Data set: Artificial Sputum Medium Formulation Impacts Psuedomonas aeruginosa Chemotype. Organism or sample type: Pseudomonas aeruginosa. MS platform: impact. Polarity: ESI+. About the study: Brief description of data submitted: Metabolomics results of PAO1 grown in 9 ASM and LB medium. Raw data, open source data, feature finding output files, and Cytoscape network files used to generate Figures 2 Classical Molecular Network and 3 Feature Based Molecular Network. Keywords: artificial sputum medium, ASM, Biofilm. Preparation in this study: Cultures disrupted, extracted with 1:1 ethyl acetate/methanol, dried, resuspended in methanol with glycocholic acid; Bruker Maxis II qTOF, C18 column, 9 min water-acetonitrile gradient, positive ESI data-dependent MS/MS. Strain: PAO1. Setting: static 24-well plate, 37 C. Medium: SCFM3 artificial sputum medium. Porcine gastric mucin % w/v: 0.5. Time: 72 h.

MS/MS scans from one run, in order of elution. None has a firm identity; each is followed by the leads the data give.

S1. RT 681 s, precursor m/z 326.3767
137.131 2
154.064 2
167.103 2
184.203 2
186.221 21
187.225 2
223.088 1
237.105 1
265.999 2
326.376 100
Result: Tentatively Didecyl-dimethylammonium, CCCCCCCCCC[N+](C)(C)CCCCCCCCCC or a related isomer (C22H48N, [M]+). Likely class: Organonitrogen compounds. Confidence 0.58.
Peak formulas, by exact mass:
  186.221 C12H28N+
  326.376 precursor
Possible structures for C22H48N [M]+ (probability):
  Didecyl-dimethylammonium, CCCCCCCCCC[N+](C)(C)CCCCCCCCCC: 58%
  none of these: 42%

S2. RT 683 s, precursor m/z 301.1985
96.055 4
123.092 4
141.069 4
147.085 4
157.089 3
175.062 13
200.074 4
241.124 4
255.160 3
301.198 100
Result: Low-mass fragments fit 141.069 C11H9+, 123.092 C7H11N2+, 96.055 C4H6N3+.

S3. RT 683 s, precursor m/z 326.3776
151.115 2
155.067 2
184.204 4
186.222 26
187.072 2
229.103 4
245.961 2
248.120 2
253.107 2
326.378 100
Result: [M]+ of C22H48N; probably Didecyl-dimethylammonium, CCCCCCCCCC[N+](C)(C)CCCCCCCCCC or a near isomer. Likely class: Organonitrogen compounds. Confidence 0.85.
Peak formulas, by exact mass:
  186.222 C12H28N+
  326.378 precursor
Possible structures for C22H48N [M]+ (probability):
  Didecyl-dimethylammonium, CCCCCCCCCC[N+](C)(C)CCCCCCCCCC: 45%
  decyl-dimethyl-(8-methylnonyl)azanium, CCCCCCCCCC[N+](C)(C)CCCCCCCC(C)C: 3%
  none of these: 52%
